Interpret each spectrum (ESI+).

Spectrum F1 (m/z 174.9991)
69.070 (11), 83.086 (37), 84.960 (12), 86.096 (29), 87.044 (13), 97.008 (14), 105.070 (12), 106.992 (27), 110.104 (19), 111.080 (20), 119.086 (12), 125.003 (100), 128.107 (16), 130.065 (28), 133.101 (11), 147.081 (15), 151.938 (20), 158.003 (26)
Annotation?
No confident formula. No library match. tR 98 s.

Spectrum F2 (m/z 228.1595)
57.070 (3, C4H9+), 69.070 (4, C5H9+), 83.049 (3, C5H7O+), 97.065 (3, C6H9O+), 98.096 (8, C6H12N+), 100.112 (14, C6H14N+), 109.101 (4, C8H13+), 114.091 (7, C6H12NO+), 123.945 (2), 128.951 (4), 144.102 (3, C7H14NO2+ loss of C5H8O), 146.961 (4), 163.940 (11), 167.070 (4), 168.074 (8), 181.951 (10), 186.956 (6), 228.159 (100, C12H22NO3+ precursor)
What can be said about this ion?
Ion formula probably C12H22NO3+. tR 190 s.
Possible structures for C12H21NO3 [M+H]+ (probability): 3-butan-2-yl-4-methyl-6-propan-2-ylmorpholine-2,5-dione, CCC(C)C1C(=O)OC(C(C)C)C(=O)N1C: 0.13; CC(C)CC1C(=O)OC(C(C)C)C(=O)N1C: 0.04; other: 0.83

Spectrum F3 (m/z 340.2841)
57.070 (7, C4H9+), 60.045 (38, C2H6NO+), 69.070 (18, C5H9+), 73.028 (20, C3H5O2+), 81.070 (20, C6H9+), 83.085 (11, C6H11+), 89.060 (69), 95.086 (21, C7H11+), 97.101 (18, C7H13+), 109.102 (8, C8H13+), 133.086 (19), 137.097 (8, C9H13O+), 142.160 (18, C9H20N+), 276.058 (8), 277.053 (8), 280.263 (42, C18H34NO+ loss of C2H4O2), 298.274 (65, C18H36NO2+ loss of C2H2O), 340.284 (100, C20H38NO3+ precursor)
Which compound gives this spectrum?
Ion formula probably C20H38NO3+. This scan alone may not settle the call. tR 206 s.

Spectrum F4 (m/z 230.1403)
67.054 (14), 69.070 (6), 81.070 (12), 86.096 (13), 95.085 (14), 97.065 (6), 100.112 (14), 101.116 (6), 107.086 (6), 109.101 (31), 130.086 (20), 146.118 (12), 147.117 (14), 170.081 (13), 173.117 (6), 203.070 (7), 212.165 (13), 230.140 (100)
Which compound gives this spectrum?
Small ions: 146.118 C7H16NO2+, 130.086 C6H12NO2+, 109.101 C8H13+, 107.086 C8H11+, 100.112 C6H14N+, 97.065 C6H9O+, 95.085 C7H11+, 86.096 C5H12N+, 81.070 C6H9+, 69.070 C5H9+, 67.054 C5H7+. No confident formula. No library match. tR 328 s.

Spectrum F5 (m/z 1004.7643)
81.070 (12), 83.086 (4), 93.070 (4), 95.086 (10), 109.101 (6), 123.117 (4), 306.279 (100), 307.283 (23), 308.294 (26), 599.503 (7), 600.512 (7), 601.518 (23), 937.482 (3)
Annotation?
Small ions: 109.101 C8H13+, 95.086 C7H11+, 81.070 C6H9+. No confident formula. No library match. tR 481 s.

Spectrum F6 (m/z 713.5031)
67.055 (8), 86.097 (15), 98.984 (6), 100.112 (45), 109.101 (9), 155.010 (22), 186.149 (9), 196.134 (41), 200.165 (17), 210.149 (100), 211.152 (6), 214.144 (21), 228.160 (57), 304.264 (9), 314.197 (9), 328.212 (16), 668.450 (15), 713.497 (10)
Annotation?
Small ions: 109.101 C8H13+, 100.112 C6H14N+, 86.097 C5H12N+, 67.055 C5H7+. No confident formula. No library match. tR 523 s.

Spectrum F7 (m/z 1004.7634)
81.070 (13, C6H9+), 83.086 (4, C6H11+), 93.070 (4), 95.086 (12, C7H11+), 97.101 (3), 109.101 (6, C8H13+), 120.966 (4), 121.101 (3), 306.279 (100, C20H36NO+), 307.282 (23), 308.295 (29, C20H38NO+), 309.298 (4), 599.503 (9, C39H67O4+), 600.505 (8), 601.518 (18, C39H69O4+), 602.521 (4)
What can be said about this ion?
Ion formula probably C59H107NO9P+. This scan alone may not settle the call. tR 544 s.
Possible structures for C59H106NO9P [M+H]+ (probability): CCCCCC=CCC=CCCCCCCCC(=O)NCCOP(=O)(O)OCC(COC(=O)CCCCCCCC=CCCCCCCCC)OC(=O)CCCCCCCC=CCC=CCCCCC: 0.16; other: 0.84

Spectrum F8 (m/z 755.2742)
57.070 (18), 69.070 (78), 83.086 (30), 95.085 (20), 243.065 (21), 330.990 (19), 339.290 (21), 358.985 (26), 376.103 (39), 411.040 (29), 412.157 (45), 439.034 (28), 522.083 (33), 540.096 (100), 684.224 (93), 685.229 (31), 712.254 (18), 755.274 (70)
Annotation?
Tentative formulas, best first: C28H52O21P+ (score 0.68, explains 96%). If right, neutral C28H51O21P, [M+H]+. If C28H52O21P+: fragment formulas: 439.034 C7H20O19P+, 358.985 C5H12O16P+, 339.290 C21H39O3+, 330.990 C4H12O15P+, 243.065 C14H11O4+, 95.085 C7H11+, 83.086 C6H11+, 69.070 C5H9+, 57.070 C4H9+. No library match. tR 558 s.

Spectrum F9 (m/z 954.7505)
67.054 (8, C5H7+), 69.070 (7, C5H9+), 71.086 (7, C5H11+), 81.070 (13, C6H9+), 83.086 (10, C6H11+), 85.101 (8, C6H13+), 95.086 (17, C7H11+), 109.101 (10, C8H13+), 123.117 (5, C9H15+), 282.279 (38, C18H36NO+), 306.279 (100, C20H36NO+), 307.283 (11), 353.230 (8), 551.504 (38, C35H67O4+), 552.506 (8), 575.503 (10, C37H67O4+), 673.500 (7), 954.743 (21, C57H105KNO7+ precursor)
Identity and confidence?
Ion formula probably C57H105KNO7+. Another ion of the same compound would help confirm this. tR 559 s.

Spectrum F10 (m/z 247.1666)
100.112 (11, C6H14N+), 124.087 (100, C6H10N3+), 125.091 (3), 146.118 (11), 247.168 (7, C12H19N6+ precursor)
What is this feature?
Ion formula probably C12H19N6+. Another ion of the same compound would help confirm this. tR 559 s.

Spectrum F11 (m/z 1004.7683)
81.070 (11, C6H9+), 83.085 (5, C6H11+), 93.070 (4), 95.086 (10, C7H11+), 109.101 (5, C8H13+), 120.966 (4), 121.101 (3), 306.279 (100, C20H36NO+), 307.282 (24), 308.295 (29, C20H38NO+), 309.299 (3), 599.503 (11, C39H67O4+), 600.505 (9), 601.518 (26, C39H69O4+), 602.523 (5)
What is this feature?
C59H107NO9P+; most likely C59H106NO9P as [M+H]+. No structure assigned. Class: Glycerophospholipids. tR 597 s.
Possible structures for C59H106NO9P [M+H]+ (probability): CCCCCC=CCC=CCCCCCCCC(=O)NCCOP(=O)(O)OCC(COC(=O)CCCCCCCC=CCCCCCCCC)OC(=O)CCCCCCCC=CCC=CCCCCC: 0.30; other: 0.70

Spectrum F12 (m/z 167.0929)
56.050 (4), 59.061 (8, C2H7N2+), 70.065 (4), 83.060 (8, C4H7N2+ loss of C3H4N2O), 84.081 (4), 85.076 (6, C4H9N2+ loss of C3H2N2O), 97.076 (4), 98.071 (3), 109.076 (14, C6H9N2+ loss of CH2N2O), 111.092 (4), 122.071 (4, C6H8N3+ loss of CH3NO), 124.087 (28, C6H10N3+ loss of HNCO), 125.082 (100, C5H9N4+ loss of C2H2O), 125.972 (3), 126.066 (4), 126.103 (8), 150.103 (15), 167.093 (14, C7H11N4O+ precursor)
Annotation?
C7H11N4O+; most likely C7H10N4O as [M+H]+. No structure assigned. tR 600 s.
Possible structures for C7H10N4O [M+H]+ (probability): CC(=O)Nc1nc(C)nc(C)n1 (in silico): 0.09; CC(=O)Nc1nnc(C)c(C)n1 (in silico): 0.05; N-(4-amino-2-methylpyrimidin-5-yl)acetamide, CC(=O)Nc1cnc(C)nc1N: 0.04; other: 0.82

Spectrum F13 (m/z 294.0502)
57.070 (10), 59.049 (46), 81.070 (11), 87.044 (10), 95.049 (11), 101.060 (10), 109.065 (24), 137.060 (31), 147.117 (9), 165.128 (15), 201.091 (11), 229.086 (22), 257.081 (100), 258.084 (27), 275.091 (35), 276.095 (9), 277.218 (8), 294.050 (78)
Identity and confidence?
Small ions: 101.060 C5H9O2+, 87.044 C4H7O2+, 81.070 C6H9+, 59.049 C3H7O+, 57.070 C4H9+. No confident formula. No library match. tR 602 s.

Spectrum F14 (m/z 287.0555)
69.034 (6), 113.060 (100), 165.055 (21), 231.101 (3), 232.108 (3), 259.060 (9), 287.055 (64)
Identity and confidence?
Tentative formulas, best first: C15H11O6+ (score 0.86, explains 66%). If right, neutral C15H10O6, [M+H]+. If C15H11O6+: main product ions: 259.060 C14H11O5+, 69.034 C4H5O+. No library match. tR 641 s.

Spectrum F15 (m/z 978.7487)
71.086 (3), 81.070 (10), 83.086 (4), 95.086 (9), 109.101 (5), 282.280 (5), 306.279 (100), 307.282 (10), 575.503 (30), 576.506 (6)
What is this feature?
Small ions: 109.101 C8H13+, 95.086 C7H11+, 81.070 C6H9+. No confident formula. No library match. tR 659 s.

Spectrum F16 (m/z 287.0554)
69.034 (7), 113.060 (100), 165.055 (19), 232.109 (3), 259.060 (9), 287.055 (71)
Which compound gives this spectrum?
Tentative formulas, best first: C15H11O6+ (score 0.88, explains 65%). If right, neutral C15H10O6, [M+H]+. If C15H11O6+: main product ions: 259.060 C14H11O5+, 69.034 C4H5O+. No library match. tR 709 s.

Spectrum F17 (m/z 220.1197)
95.060 (14, C5H7N2+), 109.076 (16, C6H9N2+), 110.071 (28, C5H8N3+), 111.092 (16, C6H11N2+), 112.087 (19, C5H10N3+), 124.087 (15, C6H10N3+ loss of C4H4N2O), 136.087 (30, C7H10N3+ loss of C3H4N2O), 137.082 (60, C6H9N4+ loss of C4H5NO), 138.102 (13, C7H12N3+ loss of C3H2N2O), 151.098 (13, C7H11N4+ loss of C3H3NO), 161.082 (22, C8H9N4+ loss of C2H5NO), 162.103 (15, C9H12N3+ loss of CH2N2O), 177.114 (26), 178.109 (40, C8H12N5+ loss of C2H2O), 179.093 (100, C8H11N4O+ loss of C2H3N), 179.129 (16), 203.130 (15), 220.119 (28, C10H14N5O+ precursor)
Identity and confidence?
Ion formula probably C10H14N5O+. tR 710 s.

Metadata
Acquired on: Q Exactive
Study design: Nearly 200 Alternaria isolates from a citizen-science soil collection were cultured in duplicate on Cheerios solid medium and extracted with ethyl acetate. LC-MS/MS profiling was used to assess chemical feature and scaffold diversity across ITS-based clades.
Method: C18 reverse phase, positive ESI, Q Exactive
Run type: blank
Title: Chemical and Genetic Fungal Diversity
MassIVE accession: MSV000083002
